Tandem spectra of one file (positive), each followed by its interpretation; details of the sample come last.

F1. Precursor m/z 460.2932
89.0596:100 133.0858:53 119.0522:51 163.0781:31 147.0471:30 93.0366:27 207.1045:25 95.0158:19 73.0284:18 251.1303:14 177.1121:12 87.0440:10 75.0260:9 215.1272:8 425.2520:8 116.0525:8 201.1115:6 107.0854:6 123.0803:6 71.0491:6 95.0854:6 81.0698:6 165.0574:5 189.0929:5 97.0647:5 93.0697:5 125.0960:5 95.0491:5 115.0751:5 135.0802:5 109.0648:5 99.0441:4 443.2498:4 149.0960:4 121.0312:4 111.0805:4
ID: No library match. No formula scored well. Low-mass fragments fit 133.0858 C6H13O3+, 123.0803 C8H11O+, 107.0854 C8H11+, 97.0647 C6H9O+, 95.0854 C7H11+, 89.0596 C4H9O2+, 87.0440 C4H7O2+, 81.0698 C6H9+, 73.0284 C3H5O2+, 71.0491 C4H7O+. Commonly read as 133.0858 (polyethylene glycol unit), 89.0596 (polyethylene glycol unit), though other structures fit. RT 233 s.

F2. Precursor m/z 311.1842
156.0765:100 156.0111:93 250.1774:66 311.1840:51[C17H27O5+ precursor] 125.0959:46[C8H13O+] 107.0854:45[C8H11+] 123.0803:42[C8H11O+] 108.0443:40 127.1116:40[C8H15O+] 81.0698:37[C6H9+] 93.0698:34[C7H9+] 99.0440:34[C5H7O2+] 151.0500:33 95.0854:33[C7H11+] 71.0491:32[C4H7O+] 275.2003:32 293.1746:30[C17H25O4+ loss of H2O] 155.1063:29[C9H15O2+] 109.1011:28[C8H13+] 109.0647:27[C7H9O+] 119.0854:27[C9H11+] 149.0960:27[C10H13O+] 245.1029:27 225.1111:27[C12H17O4+ loss of C5H10O] 121.1010:26[C9H13+] 275.1644:26[C17H23O3+ loss of 2 H2O] 147.1166:25[C11H15+] 133.1011:25[C10H13+] 189.1272:25[C13H17O+] 105.0698:25[C8H9+] 111.0803:24[C7H11O+] 97.0647:24[C6H9O+] 165.1273:24[C11H17O+] 95.0490:23[C6H7O+] 137.0960:22[C9H13O+] 135.0804:21[C9H11O+]
ID: The ion is C17H27O5+. Another ion of the same compound would help confirm this. RT 234 s.

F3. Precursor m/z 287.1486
113.0596:100[C6H9O2+] 141.0909:56[C8H13O2+] 205.1221:49[C13H17O2+ loss of CH6O4] 128.0705:45 265.1024:35 123.0803:31[C8H11O+] 95.0854:27[C7H11+] 223.1322:23[C13H19O3+ loss of CH2O2 + H2O] 111.0439:22[C6H7O2+] 81.0699:22[C6H9+] 121.0646:22[C8H9O+] 187.1115:22[C13H15O+] 233.1168:22[C14H17O3+ loss of 3 H2O] 100.0756:18 125.0960:18[C8H13O+] 159.1166:17[C12H15+] 247.0918:14 263.1068:13 251.1270:12[C14H19O4+ loss of 2 H2O] 177.1272:12[C12H17O+] 93.0698:12[C7H9+] 145.1009:12[C11H13+] 241.1416:12 107.0854:11[C8H11+] 97.1011:11[C7H13+] 142.1224:10 270.1700:10 183.1016:10[C10H15O3+] 97.0647:10[C6H9O+] 149.0959:10[C10H13O+] 69.0699:10[C5H9+] 109.1011:10[C8H13+] 83.0490:9[C5H7O+] 287.1456:9[C14H23O6+ precursor] 101.0596:9[C5H9O2+] 129.0545:9[C6H9O3+]
ID: Ion formula probably C14H23O6+. RT 237 s.

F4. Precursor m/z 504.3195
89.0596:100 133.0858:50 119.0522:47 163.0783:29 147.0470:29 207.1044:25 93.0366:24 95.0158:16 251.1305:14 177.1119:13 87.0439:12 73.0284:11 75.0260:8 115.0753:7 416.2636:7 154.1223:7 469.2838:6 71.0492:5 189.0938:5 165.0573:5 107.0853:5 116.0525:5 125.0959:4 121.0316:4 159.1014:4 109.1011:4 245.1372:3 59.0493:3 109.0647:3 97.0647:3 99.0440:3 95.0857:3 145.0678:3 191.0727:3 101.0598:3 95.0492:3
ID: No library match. No formula scored well. Low-mass fragments fit 154.1223 C9H16NO+, 133.0858 C6H13O3+, 115.0753 C6H11O2+, 89.0596 C4H9O2+, 87.0439 C4H7O2+, 73.0284 C3H5O2+, 71.0492 C4H7O+. Commonly read as 133.0858 (polyethylene glycol unit), 89.0596 (polyethylene glycol unit), though other structures fit. RT 238 s.

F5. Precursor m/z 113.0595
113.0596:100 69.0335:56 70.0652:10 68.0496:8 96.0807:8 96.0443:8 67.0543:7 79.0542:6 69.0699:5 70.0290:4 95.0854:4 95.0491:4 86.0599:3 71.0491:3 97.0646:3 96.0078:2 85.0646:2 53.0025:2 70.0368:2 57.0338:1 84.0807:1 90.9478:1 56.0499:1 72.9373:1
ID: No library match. No formula scored well. Neutral losses: CH2O2 to 67.0543. Low-mass fragments fit 95.0491 C6H7O+, 79.0542 C6H7+, 71.0491 C4H7O+, 70.0290 C3H4NO+, 69.0699 C5H9+, 69.0335 C4H5O+, 68.0496 C4H6N+, 67.0543 C5H7+. RT 239 s.

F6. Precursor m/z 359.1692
125.0960:100[C8H13O+] 189.1120:96[C9H17O4+] 87.0440:76[C4H7O2+] 97.1011:73[C7H13+] 115.0389:56[C5H7O3+] 359.1703:48[C17H27O8+ precursor] 227.1274:42[C12H19O4+] 245.1379:31[C12H21O5+] 83.0854:26[C6H11+] 255.2146:24 107.0854:23[C8H11+] 55.0545:18[C4H7+] 67.0543:14[C5H7+] 171.1016:13[C9H15O3+] 81.0698:13[C6H9+] 189.0760:13[C8H13O5+] 256.2259:12 135.0803:12[C9H11O+] 171.0652:11[C8H11O4+] 93.0698:10[C7H9+] 153.0908:10[C9H13O2+] 95.0854:9[C7H11+] 143.1065:9[C8H15O2+] 69.0335:8[C4H5O+] 79.0541:8[C6H7+] 86.0963:8 254.2111:8 111.0803:7[C7H11O+] 70.0651:7 69.0699:7[C5H9+] 109.1011:7[C8H13+] 190.1156:6 109.0646:6[C7H9O+] 133.0494:6[C5H9O4+] 83.0490:6[C5H7O+] 99.0439:6[C5H7O2+]
ID: Ion formula probably C17H27O8+. RT 239 s.

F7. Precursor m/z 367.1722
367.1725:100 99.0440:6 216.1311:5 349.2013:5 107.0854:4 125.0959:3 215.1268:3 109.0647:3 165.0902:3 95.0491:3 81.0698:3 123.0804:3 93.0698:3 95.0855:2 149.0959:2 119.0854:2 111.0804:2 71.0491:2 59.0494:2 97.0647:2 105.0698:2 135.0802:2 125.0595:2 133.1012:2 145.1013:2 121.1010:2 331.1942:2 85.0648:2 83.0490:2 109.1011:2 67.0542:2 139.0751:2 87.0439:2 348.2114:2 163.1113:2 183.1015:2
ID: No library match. No formula scored well. Low-mass fragments fit 163.1113 C11H15O+, 149.0959 C10H13O+, 145.1013 C11H13+, 135.0802 C9H11O+, 133.1012 C10H13+, 125.0959 C8H13O+, 125.0595 C7H9O2+, 123.0804 C8H11O+, 121.1010 C9H13+, 119.0854 C9H11+, 111.0804 C7H11O+, 109.1011 C8H13+, 109.0647 C7H9O+, 107.0854 C8H11+, 105.0698 C8H9+, 99.0440 C5H7O2+, 97.0647 C6H9O+, 95.0855 C7H11+, 95.0491 C6H7O+, 93.0698 C7H9+, 87.0439 C4H7O2+, 85.0648 C5H9O+, 83.0490 C5H7O+, 81.0698 C6H9+, 71.0491 C4H7O+, 67.0542 C5H7+, 59.0494 C3H7O+. RT 239 s.

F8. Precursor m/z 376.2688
257.1743:100[C14H25O4+] 376.2689:40[C19H38NO6+ precursor] 258.1778:10 86.0963:5[C5H12N+] 149.1323:5[C11H17+] 83.0854:3 279.1310:3 81.0698:2 107.0854:2 93.0698:2 95.0854:2 125.0959:2 69.0699:2 272.2214:2 67.0543:2 97.0648:2 111.0803:2 109.1011:2 359.1813:1 121.1010:1 167.1431:1 99.0438:1 97.1011:1 85.0648:1 243.1581:1 238.1801:1 71.0492:1 256.1908:1 159.1164:1
ID: Ion formula probably C19H38NO6+. RT 240 s.

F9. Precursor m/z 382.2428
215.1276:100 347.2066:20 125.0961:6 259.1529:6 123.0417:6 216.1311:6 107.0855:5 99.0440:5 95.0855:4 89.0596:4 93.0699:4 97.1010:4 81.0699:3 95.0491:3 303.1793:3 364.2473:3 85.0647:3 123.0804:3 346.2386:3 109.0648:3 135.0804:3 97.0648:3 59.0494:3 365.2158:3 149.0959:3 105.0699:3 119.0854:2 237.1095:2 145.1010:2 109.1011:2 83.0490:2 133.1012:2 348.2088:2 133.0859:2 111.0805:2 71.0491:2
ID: Ion C17H36NO8+, likely [M+NH4]+ of C17H32O8; structure open. Some main peaks are unassigned, so the spectrum may be mixed. RT 241 s.

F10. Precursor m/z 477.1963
185.0808:100[C9H13O4+] 331.1383:90[C15H23O8+] 203.0912:70[C9H15O5+] 111.0439:49[C6H7O2+] 129.0545:37[C6H9O3+] 101.0597:31[C5H9O2+] 89.0596:28[C4H9O2+] 313.1278:19[C15H21O7+] 147.0648:18[C6H11O4+] 133.0858:13[C6H13O3+] 83.0491:11[C5H7O+] 459.2386:10 125.0959:9[C8H13O+] 281.1535:9[C19H21O2+] 87.0441:8[C4H7O2+] 405.2443:8 107.0855:8[C8H11+] 99.0440:8[C5H7O2+] 123.0803:8[C8H11O+] 55.0544:7[C4H7+] 95.0491:7[C6H7O+] 332.1412:7 149.0960:7[C10H13O+] 417.2250:7 81.0699:6[C6H9+] 95.0854:6[C7H11+] 85.0647:6[C5H9O+] 97.0648:5[C6H9O+] 186.0839:5 93.0696:5[C7H9+] 345.1531:5[C16H25O8+] 137.0959:5[C9H13O+] 295.1180:5[C15H19O6+] 109.1012:5[C8H13+] 109.0647:5[C7H9O+] 119.0856:5[C9H11+]
ID: [M+H]+ of C21H32O12; best candidate, uncertain: O=C(O)CCCCC(=O)OCC(COC(=O)CCCCC(=O)O)OC(=O)CCCCC(=O)O. RT 243 s.
Chance of each structure for C21H32O12 [M+H]+: O=C(O)CCCCC(=O)OCC(COC(=O)CCCCC(=O)O)OC(=O)CCCCC(=O)O, p=0.68; none of these, p=0.32

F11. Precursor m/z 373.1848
373.1864:100[C18H29O8+ precursor] 125.0960:69[C8H13O+] 189.1120:60[C9H17O4+] 101.0596:57[C5H9O2+] 111.0440:56[C6H7O2+] 97.1011:54[C7H13+] 129.0545:46[C6H9O3+] 83.0854:43[C6H11+] 227.1274:35[C12H19O4+] 143.0701:33[C7H11O3+] 55.0545:31[C4H7+] 175.0965:24[C8H15O4+] 147.0650:24[C6H11O4+] 69.0699:21[C5H9+] 111.0803:19[C7H11O+] 83.0490:19[C5H7O+] 107.0854:15[C8H11+] 97.0647:11[C6H9O+] 173.0810:11[C8H13O4+] 213.1116:11[C11H17O4+] 161.0807:10[C7H13O4+] 81.0698:10[C6H9+] 67.0543:10[C5H7+] 185.0806:9[C9H13O4+] 270.2429:9 171.1015:9[C9H15O3+] 135.0802:8[C9H11O+] 93.0698:8[C7H9+] 245.1372:8[C12H21O5+] 79.0542:7[C6H7+] 157.0858:7[C8H13O3+] 153.0907:7[C9H13O2+] 95.0854:6[C7H11+] 86.0599:6 125.0596:6[C7H9O2+] 155.0701:6[C8H11O3+]
ID: Ion formula probably C18H29O8+. This scan alone may not settle the call. RT 245 s.

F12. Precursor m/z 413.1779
413.1772:100[C18H30NaO9+ precursor] 59.0494:27[C3H7O+] 117.0909:14[C6H13O2+] 267.1201:13[C12H20NaO5+] 125.0960:7[C8H13O+] 169.0471:7[C6H10NaO4+] 175.1328:6[C9H19O3+] 123.0803:6[C8H11O+] 367.2686:5 189.1121:5[C9H17O4+] 211.0941:4[C9H16NaO4+] 81.0699:4[C6H9+] 241.1046:4[C10H18NaO5+] 97.1011:4[C7H13+] 95.0854:3[C7H11+] 107.0855:3[C8H11+] 99.0440:3[C5H7O2+] 227.1271:3[C12H19O4+] 95.0491:3[C6H7O+] 245.1371:3 93.0698:3[C7H9+] 153.0910:2[C9H13O2+] 109.0648:2[C7H9O+] 225.0730:2[C9H14NaO5+] 89.0596:2[C4H9O2+] 97.0647:2[C6H9O+] 105.0698:2[C8H9+] 57.0338:2[C3H5O+] 109.1012:2[C8H13+] 151.0754:2[C9H11O2+] 85.0648:2[C5H9O+] 133.1011:2[C10H13+] 79.0542:2[C6H7+] 135.0804:2[C9H11O+] 83.0855:2[C6H11+] 119.0854:2[C9H11+]
ID: Ion C18H30NaO9+, likely [M+Na]+ of C18H30O9; structure open. RT 246 s.

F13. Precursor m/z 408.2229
245.1380:100[C12H21O5+] 227.1274:68[C12H19O4+] 215.1275:58[C11H19O4+] 173.0808:50[C8H13O4+] 373.1849:47[C18H29O8+ loss of H2O + NH3] 189.1120:42[C9H17O4+] 203.0911:38[C9H15O5+] 251.1250:33 125.0960:33[C8H13O+] 111.0440:16[C6H7O2+] 97.1011:16[C7H13+] 213.1115:14[C11H17O4+] 129.0544:13[C6H9O3+] 101.0596:11[C5H9O2+] 252.1284:10 107.0854:10[C8H11+] 185.0806:10[C9H13O4+] 246.1414:9 99.0439:9[C5H7O2+] 171.1015:8[C9H15O3+] 83.0854:7[C6H11+] 111.0803:7[C7H11O+] 93.0698:7[C7H9+] 199.0961:7[C10H15O4+] 147.0651:7[C6H11O4+] 81.0699:7[C6H9+] 374.1884:7 135.0802:7[C9H11O+] 231.1214:6 228.1310:6 293.1360:6 83.0490:6[C5H7O+] 143.0702:6[C7H11O3+] 55.0545:6[C4H7+] 97.0647:6[C6H9O+] 95.0854:6[C7H11+]
ID: Ion formula probably C18H34NO9+. RT 246 s.

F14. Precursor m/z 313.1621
313.1617:100[C14H26NaO6+ precursor] 277.1430:14 249.1482:11 231.1377:8 107.0854:7[C8H11+] 95.0854:6[C7H11+] 81.0698:6[C6H9+] 295.1536:6 209.1168:5[C12H17O3+] 151.0388:5[C8H7O3+] 125.0596:5[C7H9O2+] 91.0541:5[C7H7+] 93.0698:5[C7H9+] 133.1010:4[C10H13+] 85.0647:4[C5H9O+] 125.0960:4[C8H13O+] 105.0698:4[C8H9+] 109.1011:4[C8H13+] 203.1430:4 259.1327:4 123.0803:4[C8H11O+] 95.0491:4[C6H7O+] 185.1320:4 135.0804:3[C9H11O+] 97.0648:3[C6H9O+] 175.1114:3[C12H15O+] 119.0854:3[C9H11+] 71.0491:3[C4H7O+] 149.0960:3[C10H13O+] 175.1479:3[C13H19+] 109.0647:3[C7H9O+] 69.0699:3[C5H9+] 67.0543:3[C5H7+] 121.1010:3[C9H13+] 111.0803:3[C7H11O+] 79.0541:3[C6H7+]
ID: Ion formula probably C14H26NaO6+. Another ion of the same compound would help confirm this. RT 248 s.

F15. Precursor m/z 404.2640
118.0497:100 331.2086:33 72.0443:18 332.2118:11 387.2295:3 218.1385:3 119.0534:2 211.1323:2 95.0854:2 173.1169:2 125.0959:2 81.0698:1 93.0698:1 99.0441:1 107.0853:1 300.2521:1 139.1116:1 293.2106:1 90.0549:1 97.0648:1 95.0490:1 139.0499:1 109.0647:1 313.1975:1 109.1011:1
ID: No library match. No formula scored well. Low-mass fragments fit 118.0497 C4H8NO3+, 72.0443 C3H6NO+. RT 249 s.

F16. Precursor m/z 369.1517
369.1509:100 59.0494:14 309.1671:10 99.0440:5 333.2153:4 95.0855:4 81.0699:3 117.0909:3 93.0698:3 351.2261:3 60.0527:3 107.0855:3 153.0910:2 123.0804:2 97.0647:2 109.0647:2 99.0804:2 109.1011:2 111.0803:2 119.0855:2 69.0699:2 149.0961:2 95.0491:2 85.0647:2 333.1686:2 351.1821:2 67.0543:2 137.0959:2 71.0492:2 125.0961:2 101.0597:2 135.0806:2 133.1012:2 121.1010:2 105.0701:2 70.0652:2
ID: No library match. No formula scored well. Low-mass fragments fit 153.0910 C9H13O2+, 149.0961 C10H13O+, 137.0959 C9H13O+, 135.0806 C9H11O+, 133.1012 C10H13+, 125.0961 C8H13O+, 123.0804 C8H11O+, 121.1010 C9H13+, 119.0855 C9H11+, 117.0909 C6H13O2+, 111.0803 C7H11O+, 109.1011 C8H13+, 109.0647 C7H9O+, 107.0855 C8H11+, 105.0701 C8H9+, 101.0597 C5H9O2+, 99.0804 C6H11O+, 99.0440 C5H7O2+, 97.0647 C6H9O+, 95.0855 C7H11+, 95.0491 C6H7O+, 93.0698 C7H9+, 85.0647 C5H9O+, 81.0699 C6H9+, 71.0492 C4H7O+, 70.0652 C4H8N+, 69.0699 C5H9+, 67.0543 C5H7+, 59.0494 C3H7O+. RT 250 s.

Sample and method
Source given for the study: built environment
Instrument: Q Exactive
Study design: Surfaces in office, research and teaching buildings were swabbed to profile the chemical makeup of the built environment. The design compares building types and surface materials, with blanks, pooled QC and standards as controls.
Run details: setting: office building; surface location: stair_handrail; material: metal surface swab; extract: 50% ethanol; method: C18 positive ESI Q Exactive Plus
Dataset: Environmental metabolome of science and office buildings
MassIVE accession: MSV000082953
